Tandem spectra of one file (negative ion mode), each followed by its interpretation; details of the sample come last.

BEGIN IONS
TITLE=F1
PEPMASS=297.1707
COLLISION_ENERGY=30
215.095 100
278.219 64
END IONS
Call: Best ion formula, uncertain: C16H25O5-. This ion alone may not settle the call. Elutes at 301 s.

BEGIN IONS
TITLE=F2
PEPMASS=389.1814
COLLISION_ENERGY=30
59.014 100 C2H3O2-
87.009 9 C3H3O3-
208.735 6
268.293 6
63.676 6
END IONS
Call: Composition C18H29O9-; not identified further. The spectrum may be mixed. Elutes at 302 s.

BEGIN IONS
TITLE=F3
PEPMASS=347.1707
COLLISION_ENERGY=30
59.014 100 C2H3O2-
52.764 21
192.076 18
105.735 17
81.483 16
END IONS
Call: Composition C16H27O8-; not identified further. A better scan would help confirm this. Elutes at 302 s.

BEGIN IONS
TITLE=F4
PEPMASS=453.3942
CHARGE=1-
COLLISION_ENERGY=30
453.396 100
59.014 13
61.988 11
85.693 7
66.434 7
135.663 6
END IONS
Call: Composition C28H53O4-; not identified further. A better scan would help confirm this. Elutes at 302 s.

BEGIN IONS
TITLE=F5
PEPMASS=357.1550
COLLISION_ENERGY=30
59.014 100 C2H3O2-
87.009 52 C3H3O3-
143.072 30 C7H11O3-
188.614 29
87.384 26
113.695 25
END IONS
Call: Composition C17H25O8-; not identified further. The spectrum may be mixed. Elutes at 302 s.

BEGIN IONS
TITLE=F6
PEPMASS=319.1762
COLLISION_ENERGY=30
59.014 100 C2H3O2-
87.009 31 C3H3O3-
99.046 23 C5H7O2-
280.162 20
57.035 19 C3H5O-
219.203 19
END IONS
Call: Best ion formula, uncertain: C15H27O7-. The spectrum may be mixed. Elutes at 302 s.

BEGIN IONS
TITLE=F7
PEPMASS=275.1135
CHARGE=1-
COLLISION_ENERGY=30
59.014 100 C2H3O2-
143.072 43 C7H11O3-
123.015 37
98.972 33
END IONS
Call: Best ion formula, uncertain: C12H19O7-. The spectrum may be mixed. Elutes at 302 s.

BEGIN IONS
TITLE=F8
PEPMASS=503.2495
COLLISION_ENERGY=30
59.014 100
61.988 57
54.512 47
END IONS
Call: Best ion formula, uncertain: C24H39O11-. This ion alone may not settle the call. Some main peaks are unassigned, so the spectrum may be mixed. The spectrum may be mixed. Elutes at 302 s.

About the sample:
Acquired on: Thermo Orbitrap ID-X Tribrid
Sample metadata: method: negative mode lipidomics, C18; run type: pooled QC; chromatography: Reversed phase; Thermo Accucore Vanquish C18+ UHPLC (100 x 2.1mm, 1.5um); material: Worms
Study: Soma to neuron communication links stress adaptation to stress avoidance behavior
